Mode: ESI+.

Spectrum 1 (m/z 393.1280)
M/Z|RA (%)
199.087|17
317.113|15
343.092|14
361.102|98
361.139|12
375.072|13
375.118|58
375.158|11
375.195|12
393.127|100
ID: Best ion formula, uncertain: C16H22N2NaO8+. Another ion of the same compound would help confirm this. RT 166 s.
Fragment ions: m/z 199.087 C12H11N2O+ | m/z 361.102 C15H18N2NaO7+ (CH4O lost) | m/z 375.118 C16H20N2NaO7+ (H2O lost) | m/z 393.127 C16H22N2NaO8+ precursor

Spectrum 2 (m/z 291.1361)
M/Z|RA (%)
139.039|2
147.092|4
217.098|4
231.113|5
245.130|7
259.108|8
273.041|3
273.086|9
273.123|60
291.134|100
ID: Best ion formula, uncertain: C15H19N2O4+. This scan alone may not settle the call. RT 171 s.
Fragment ions: m/z 147.092 C9H11N2+ | m/z 217.098 C12H13N2O2+ (C3H6O2 lost) | m/z 231.113 C13H15N2O2+ (C2H4O2 lost) | m/z 245.130 C14H17N2O2+ (CH2O2 lost) | m/z 259.108 C14H15N2O3+ (CH4O lost) | m/z 273.123 C15H17N2O3+ (H2O lost) | m/z 291.134 C15H19N2O4+ precursor

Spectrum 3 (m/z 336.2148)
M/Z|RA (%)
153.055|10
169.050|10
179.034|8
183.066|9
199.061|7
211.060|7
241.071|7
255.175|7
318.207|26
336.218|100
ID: Formula candidates: C19H30NO4+ (score 0.69, explains 64%); C17H31NNaO4+ (score 0.13, explains 55%). If right, neutral C19H29NO4, [M+H]+. If C19H30NO4+: fragment formulas: 318.207 C19H28NO3+, 255.175 C18H23O+, 183.066 C9H11O4+, 179.034 C9H7O4+, 169.050 C8H9O4+, 153.055 C8H9O3+. RT 189 s.

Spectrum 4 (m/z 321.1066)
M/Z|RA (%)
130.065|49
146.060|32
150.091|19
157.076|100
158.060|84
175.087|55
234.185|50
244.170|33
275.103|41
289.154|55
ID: Precursor loses CH2O2 to 275.103. Small ions: 157.076 C10H9N2+, 130.065 C9H8N+. Possible markers: 130.065 (indole methylene). RT 192 s.

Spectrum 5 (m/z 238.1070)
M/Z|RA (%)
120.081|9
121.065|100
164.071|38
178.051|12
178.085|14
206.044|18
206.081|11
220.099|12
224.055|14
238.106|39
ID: C12H16NO4+; most likely C12H15NO4 as [M+H]+. No structure assigned. RT 194 s.
Fragment ions: m/z 120.081 C8H10N+ | m/z 121.065 C8H9O+ | m/z 164.071 C9H10NO2+ (C3H6O2 lost) | m/z 178.051 C9H8NO3+ (C3H8O lost) | m/z 206.081 C11H12NO3+ (CH4O lost) | m/z 220.099 C12H14NO3+ (H2O lost) | m/z 238.106 C12H16NO4+ precursor
Possible structures for C12H15NO4 [M+H]+ (probability): 0.12 CC(C(=O)O)C(=O)NCCc1ccc(O)cc1 | 0.03 4-[2-(4-hydroxyphenyl)ethylamino]-4-oxobutanoic acid, O=C(O)CCC(=O)NCCc1ccc(O)cc1 | 0.85 none of these

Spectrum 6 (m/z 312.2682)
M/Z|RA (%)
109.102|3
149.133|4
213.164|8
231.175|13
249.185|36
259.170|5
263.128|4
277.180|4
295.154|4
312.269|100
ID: Small ions: 149.133 C11H17+, 109.102 C8H13+. RT 288 s.

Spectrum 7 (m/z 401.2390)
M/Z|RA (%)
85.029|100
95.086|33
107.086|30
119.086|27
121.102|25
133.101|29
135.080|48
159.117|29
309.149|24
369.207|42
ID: Small ions: 159.117 C12H15+, 133.101 C10H13+, 121.102 C9H13+, 119.086 C9H11+, 107.086 C8H11+, 95.086 C7H11+, 85.029 C4H5O2+. RT 328 s.

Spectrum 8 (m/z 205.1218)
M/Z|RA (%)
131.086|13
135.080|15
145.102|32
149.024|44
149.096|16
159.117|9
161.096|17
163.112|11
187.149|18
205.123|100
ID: The ion is C13H17O2+. RT 349 s.
Fragment ions: m/z 131.086 C10H11+ (C3H6O2 lost) | m/z 135.080 C9H11O+ (C4H6O lost) | m/z 145.102 C11H13+ (C2H4O2 lost) | m/z 149.096 C10H13O+ (C3H4O lost) | m/z 159.117 C12H15+ (CH2O2 lost) | m/z 161.096 C11H13O+ (C2H4O lost) | m/z 163.112 C11H15O+ (C2H2O lost) | m/z 205.123 C13H17O2+ precursor

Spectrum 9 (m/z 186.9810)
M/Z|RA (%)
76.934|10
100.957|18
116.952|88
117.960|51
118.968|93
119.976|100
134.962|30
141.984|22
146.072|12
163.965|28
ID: Reads as inorganic or metal-containing ion. RT 753 s.

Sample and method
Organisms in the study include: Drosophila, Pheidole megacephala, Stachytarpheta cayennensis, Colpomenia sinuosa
MS platform: Q Exactive
Sample: method: C18 reverse phase, positive mode, Q Exactive; latitude and longitude as deposited: 21.62 N, 158.02 W; extract: methanol (100%); material: seawater dissolved organic matter
Project: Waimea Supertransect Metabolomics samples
